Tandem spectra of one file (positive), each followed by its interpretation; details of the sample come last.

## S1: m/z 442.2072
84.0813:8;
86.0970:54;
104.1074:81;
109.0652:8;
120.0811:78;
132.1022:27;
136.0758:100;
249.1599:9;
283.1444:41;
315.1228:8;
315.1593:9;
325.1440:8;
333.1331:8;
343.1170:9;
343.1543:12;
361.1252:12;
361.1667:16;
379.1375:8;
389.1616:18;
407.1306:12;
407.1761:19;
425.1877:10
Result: By mass alone: 136.0758 C8H10NO+, 132.1022 C6H14NO2+, 120.0811 C8H10N+, 109.0652 C7H9O+, 104.1074 C5H14NO+, 86.0970 C5H12N+, 84.0813 C5H10N+. Eluted at 314 s.

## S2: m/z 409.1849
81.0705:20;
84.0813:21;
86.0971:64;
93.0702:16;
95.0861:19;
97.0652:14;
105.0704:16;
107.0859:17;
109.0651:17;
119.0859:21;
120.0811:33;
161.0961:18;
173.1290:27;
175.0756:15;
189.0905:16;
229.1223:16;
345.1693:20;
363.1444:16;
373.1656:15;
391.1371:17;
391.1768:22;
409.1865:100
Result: Mass differences fit 2 H2O to 373.1656, C2H6O to 363.1444, CH2O2 + H2O to 345.1693, C6H12O6 to 229.1223. By mass alone: 173.1290 C8H17N2O2+, 120.0811 C8H10N+, 119.0859 C9H11+, 109.0651 C7H9O+, 107.0859 C8H11+, 105.0704 C8H9+, 97.0652 C6H9O+, 95.0861 C7H11+, 93.0702 C7H9+, 86.0971 C5H12N+, 84.0813 C5H10N+, 81.0705 C6H9+. Eluted at 314 s.

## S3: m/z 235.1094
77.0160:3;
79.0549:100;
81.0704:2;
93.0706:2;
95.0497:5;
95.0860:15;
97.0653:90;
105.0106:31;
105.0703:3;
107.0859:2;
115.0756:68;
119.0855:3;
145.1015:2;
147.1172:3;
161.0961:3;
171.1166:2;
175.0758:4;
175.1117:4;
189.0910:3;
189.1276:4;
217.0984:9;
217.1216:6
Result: Formula candidates: C10H20O4P+ 0.85. If right, neutral C10H19O4P, [M+H]+. Assuming C10H20O4P+: assigned ions: 217.0984 C10H18O3P+, 97.0653 C6H9O+, 95.0860 C7H11+, 95.0497 C6H7O+, 79.0549 C6H7+. Eluted at 374 s.

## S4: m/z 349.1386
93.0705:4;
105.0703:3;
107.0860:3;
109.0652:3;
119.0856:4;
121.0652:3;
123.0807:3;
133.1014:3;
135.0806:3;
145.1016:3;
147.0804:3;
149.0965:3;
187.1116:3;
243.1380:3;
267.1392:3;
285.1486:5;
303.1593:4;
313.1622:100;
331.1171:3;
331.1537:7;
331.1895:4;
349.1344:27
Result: Mass differences fit HCl to 313.1622. Formula candidates: C20H26ClOS+ 0.24. Eluted at 374 s.

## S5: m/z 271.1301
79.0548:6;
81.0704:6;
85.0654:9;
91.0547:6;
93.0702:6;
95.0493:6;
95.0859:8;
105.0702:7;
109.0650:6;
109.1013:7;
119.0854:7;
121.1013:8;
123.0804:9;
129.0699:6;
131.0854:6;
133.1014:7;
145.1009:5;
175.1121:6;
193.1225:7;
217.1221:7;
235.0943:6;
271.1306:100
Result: Ion formula probably C15H20NaO3+. (p = 0.84). Eluted at 386 s.
Chance of each structure for C15H20O3 [M+Na]+: CC1CC(=O)C23C(C)C(C(=O)O)=CC2(C)CCC13: 20%; none of these: 80%
Assigned peaks: 271.1306 precursor; 217.1221 C14H17O2+; 193.1225 C12H17O2+; 175.1121 C12H15O+; 145.1009 C11H13+; 133.1014 C10H13+; 131.0854 C10H11+; 129.0699 C10H9+; 123.0804 C8H11O+; 121.1013 C9H13+; 119.0854 C9H11+; 109.1013 C8H13+; 109.0650 C7H9O+; 105.0702 C8H9+; 95.0859 C7H11+; 95.0493 C6H7O+; 93.0702 C7H9+; 91.0547 C7H7+; 85.0654 C5H9O+; 81.0704 C6H9+; 79.0548 C6H7+

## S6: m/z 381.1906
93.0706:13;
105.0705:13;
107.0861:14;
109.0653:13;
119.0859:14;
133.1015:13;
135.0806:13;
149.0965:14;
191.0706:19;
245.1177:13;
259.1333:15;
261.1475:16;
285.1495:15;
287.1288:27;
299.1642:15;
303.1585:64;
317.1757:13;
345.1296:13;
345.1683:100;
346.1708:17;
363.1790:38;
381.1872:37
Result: Ion C20H29O7+, likely [M+H]+ of C20H28O7; structure open. (p = 0.93). Eluted at 402 s.
Assigned peaks: 381.1872 precursor; 317.1757 C19H25O4+; 303.1585 C18H23O4+; 299.1642 C19H23O3+; 287.1288 C17H19O4+; 285.1495 C18H21O3+; 259.1333 C16H19O3+; 245.1177 C15H17O3+; 191.0706 C11H11O3+; 149.0965 C10H13O+; 135.0806 C9H11O+; 133.1015 C10H13+; 119.0859 C9H11+; 109.0653 C7H9O+; 107.0861 C8H11+; 105.0705 C8H9+; 93.0706 C7H9+

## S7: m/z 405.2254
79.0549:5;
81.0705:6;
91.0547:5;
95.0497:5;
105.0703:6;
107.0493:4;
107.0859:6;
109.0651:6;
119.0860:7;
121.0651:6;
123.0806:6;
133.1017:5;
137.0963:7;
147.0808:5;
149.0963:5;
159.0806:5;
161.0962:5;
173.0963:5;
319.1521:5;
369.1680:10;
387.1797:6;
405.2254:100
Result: Ion formula probably C23H33O6+. (p = 0.69). Eluted at 445 s.
Assigned peaks: 405.2254 precursor; 173.0963 C12H13O+; 161.0962 C11H13O+; 159.0806 C11H11O+; 149.0963 C10H13O+; 147.0808 C10H11O+; 137.0963 C9H13O+; 133.1017 C10H13+; 123.0806 C8H11O+; 121.0651 C8H9O+; 119.0860 C9H11+; 109.0651 C7H9O+; 107.0859 C8H11+; 107.0493 C7H7O+; 105.0703 C8H9+; 95.0497 C6H7O+; 91.0547 C7H7+; 81.0705 C6H9+; 79.0549 C6H7+

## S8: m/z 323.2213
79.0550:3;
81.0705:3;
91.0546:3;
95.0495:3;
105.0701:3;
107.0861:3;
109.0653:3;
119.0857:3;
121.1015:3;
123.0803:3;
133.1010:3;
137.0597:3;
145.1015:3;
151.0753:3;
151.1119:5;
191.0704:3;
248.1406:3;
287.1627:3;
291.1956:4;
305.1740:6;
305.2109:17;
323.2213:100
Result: Ion C19H31O4+, likely [M+H]+ of C19H30O4; structure open. (p = 0.85). Eluted at 447 s.
Chance of each structure for C19H30O4 [M+H]+: decylubiquinone, CCCCCCCCCCC1=C(C)C(=O)C(OC)=C(OC)C1=O: 16%; CCC1=CC(CC)(CC(C=CC(C)O)CC)OC1=CC(=O)OC: 4%; methyl 16-methoxy-9-oxoheptadeca-10,12,14-trienoate, COC(=O)CCCCCCCC(=O)C=CC=CC=CC(C)OC: 3%; 16-methoxy-9-oxooctadeca-10,12,14-trienoic acid, CCC(C=CC=CC=CC(=O)CCCCCCCC(=O)O)OC: 3%; none of these: 74%
Assigned peaks: 323.2213 precursor; 305.2109 C19H29O3+; 291.1956 C18H27O3+; 248.1406 C15H20O3+•; 151.1119 C10H15O+; 151.0753 C9H11O2+; 145.1015 C11H13+; 137.0597 C8H9O2+; 133.1010 C10H13+; 123.0803 C8H11O+; 121.1015 C9H13+; 119.0857 C9H11+; 109.0653 C7H9O+; 107.0861 C8H11+; 105.0701 C8H9+; 95.0495 C6H7O+; 91.0546 C7H7+; 81.0705 C6H9+; 79.0550 C6H7+

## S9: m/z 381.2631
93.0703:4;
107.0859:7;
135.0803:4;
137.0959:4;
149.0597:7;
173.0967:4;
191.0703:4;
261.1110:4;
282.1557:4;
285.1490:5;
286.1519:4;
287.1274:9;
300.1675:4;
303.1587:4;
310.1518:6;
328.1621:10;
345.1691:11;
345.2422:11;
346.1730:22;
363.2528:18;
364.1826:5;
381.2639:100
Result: Ion C22H37O5+, likely [M+H]+ of C22H36O5; structure open. Eluted at 460 s.

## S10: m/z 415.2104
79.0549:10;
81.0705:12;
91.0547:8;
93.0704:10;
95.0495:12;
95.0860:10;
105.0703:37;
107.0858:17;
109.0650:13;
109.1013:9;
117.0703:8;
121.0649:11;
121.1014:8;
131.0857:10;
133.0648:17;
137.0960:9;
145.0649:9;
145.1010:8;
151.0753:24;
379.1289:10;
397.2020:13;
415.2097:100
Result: Likely Eplerenone, COC(=O)C1CC2=CC(=O)CCC2(C)C23OC2CC2(C)C(CCC24CCC(=O)O4)C13 or a close isomer (C24H30O6, [M+H]+). (p = 0.80). Eluted at 504 s.
Chance of each structure for C24H30O6 [M+H]+: Eplerenone, COC(=O)C1CC2=CC(=O)CCC2(C)C23OC2CC2(C)C(CCC24CCC(=O)O4)C13: 44%; C=C1CC2C3CCC4=CC(=O)CCC4(C)C3C(=O)CC2(C)C1(O)C(=O)COC(C)=O: 4%; none of these: 52%
Assigned peaks: 415.2097 precursor; 397.2020 C24H29O5+; 151.0753 C9H11O2+; 145.1010 C11H13+; 145.0649 C10H9O+; 137.0960 C9H13O+; 133.0648 C9H9O+; 131.0857 C10H11+; 121.1014 C9H13+; 121.0649 C8H9O+; 117.0703 C9H9+; 109.1013 C8H13+; 109.0650 C7H9O+; 107.0858 C8H11+; 105.0703 C8H9+; 95.0860 C7H11+; 95.0495 C6H7O+; 93.0704 C7H9+; 91.0547 C7H7+; 81.0705 C6H9+; 79.0549 C6H7+

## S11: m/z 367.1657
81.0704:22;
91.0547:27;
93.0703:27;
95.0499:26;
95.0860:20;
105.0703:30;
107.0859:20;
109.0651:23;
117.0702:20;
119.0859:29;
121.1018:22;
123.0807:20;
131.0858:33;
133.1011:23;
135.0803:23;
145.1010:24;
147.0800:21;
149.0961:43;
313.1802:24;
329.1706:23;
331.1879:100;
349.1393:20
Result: By mass alone: 149.0961 C10H13O+, 145.1010 C11H13+, 135.0803 C9H11O+, 133.1011 C10H13+, 131.0858 C10H11+, 123.0807 C8H11O+, 121.1018 C9H13+, 119.0859 C9H11+, 117.0702 C9H9+, 109.0651 C7H9O+, 107.0859 C8H11+, 105.0703 C8H9+, 95.0860 C7H11+, 95.0499 C6H7O+, 93.0703 C7H9+, 91.0547 C7H7+, 81.0704 C6H9+. Eluted at 559 s.

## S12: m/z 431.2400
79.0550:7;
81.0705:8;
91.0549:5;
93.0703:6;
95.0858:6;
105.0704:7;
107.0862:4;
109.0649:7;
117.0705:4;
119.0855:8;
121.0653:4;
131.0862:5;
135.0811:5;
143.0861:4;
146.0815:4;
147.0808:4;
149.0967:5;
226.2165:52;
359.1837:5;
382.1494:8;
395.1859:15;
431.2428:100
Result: By mass alone: 149.0967 C10H13O+, 146.0815 C6H12NO3+, 143.0861 C11H11+, 135.0811 C9H11O+, 131.0862 C10H11+, 121.0653 C8H9O+, 119.0855 C9H11+, 117.0705 C9H9+, 109.0649 C7H9O+, 107.0862 C8H11+, 105.0704 C8H9+, 95.0858 C7H11+, 93.0703 C7H9+, 91.0549 C7H7+, 81.0705 C6H9+. Eluted at 562 s.

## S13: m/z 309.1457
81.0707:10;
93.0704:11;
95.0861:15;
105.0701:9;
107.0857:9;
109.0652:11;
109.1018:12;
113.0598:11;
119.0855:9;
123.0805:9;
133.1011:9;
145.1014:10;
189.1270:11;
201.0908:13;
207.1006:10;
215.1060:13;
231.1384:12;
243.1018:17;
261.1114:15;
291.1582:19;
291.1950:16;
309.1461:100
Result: Ion formula C18H22NaO3+; adduct and structure open. This ion alone may not settle the call. (p = 0.94). Eluted at 566 s.
Assigned peaks: 309.1461 precursor; 243.1018 C15H15O3+; 231.1384 C15H19O2+; 215.1060 C14H15O2+; 201.0908 C13H13O2+; 189.1270 C13H17O+; 145.1014 C11H13+; 133.1011 C10H13+; 123.0805 C8H11O+; 119.0855 C9H11+; 113.0598 C6H9O2+; 109.1018 C8H13+; 109.0652 C7H9O+; 107.0857 C8H11+; 105.0701 C8H9+; 95.0861 C7H11+; 93.0704 C7H9+; 81.0707 C6H9+

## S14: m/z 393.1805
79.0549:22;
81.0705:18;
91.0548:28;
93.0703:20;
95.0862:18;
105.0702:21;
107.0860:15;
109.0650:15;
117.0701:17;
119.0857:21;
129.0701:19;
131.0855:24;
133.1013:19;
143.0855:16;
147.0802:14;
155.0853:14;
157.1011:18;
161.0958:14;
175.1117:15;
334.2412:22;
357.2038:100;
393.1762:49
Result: Mass differences fit HCl to 357.2038. By mass alone: 157.1011 C12H13+, 155.0853 C12H11+, 143.0855 C11H11+, 133.1013 C10H13+, 131.0855 C10H11+, 129.0701 C10H9+, 119.0857 C9H11+, 117.0701 C9H9+, 109.0650 C7H9O+, 107.0860 C8H11+, 105.0702 C8H9+, 95.0862 C7H11+, 93.0703 C7H9+, 91.0548 C7H7+, 81.0705 C6H9+, 79.0549 C6H7+. Eluted at 582 s.

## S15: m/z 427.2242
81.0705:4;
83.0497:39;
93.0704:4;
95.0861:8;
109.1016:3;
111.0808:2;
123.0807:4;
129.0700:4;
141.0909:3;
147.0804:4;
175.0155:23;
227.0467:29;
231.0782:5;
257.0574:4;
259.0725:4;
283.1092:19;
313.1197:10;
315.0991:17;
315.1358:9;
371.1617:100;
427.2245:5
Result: Ion formula probably C22H36O6P+. This ion alone may not settle the call. (p = 0.74). Eluted at 634 s.
Assigned peaks: 427.2245 precursor; 371.1617 C18H28O6P+; 315.1358 C15H24O5P+; 315.0991 C14H20O6P+; 313.1197 C15H22O5P+; 283.1092 C14H20O4P+; 231.0782 C10H16O4P+; 227.0467 C10H12O4P+; 175.0155 C6H8O4P+; 95.0861 C7H11+; 83.0497 C5H7O+

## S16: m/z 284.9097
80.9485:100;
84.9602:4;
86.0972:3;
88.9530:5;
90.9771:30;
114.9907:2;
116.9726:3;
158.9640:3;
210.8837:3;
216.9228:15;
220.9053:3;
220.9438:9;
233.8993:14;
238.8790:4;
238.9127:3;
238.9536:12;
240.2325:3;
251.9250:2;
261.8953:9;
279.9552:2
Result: Reads as inorganic or metal-containing ion. (p = 0.80). Eluted at 784 s.

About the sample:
Source given for the study: environmental samples
Instrument: Q Exactive
Preparation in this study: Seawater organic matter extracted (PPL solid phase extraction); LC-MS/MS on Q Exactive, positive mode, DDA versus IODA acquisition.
Material: seawater dissolved organic matter
Method: IODA acquisition, positive mode
Title: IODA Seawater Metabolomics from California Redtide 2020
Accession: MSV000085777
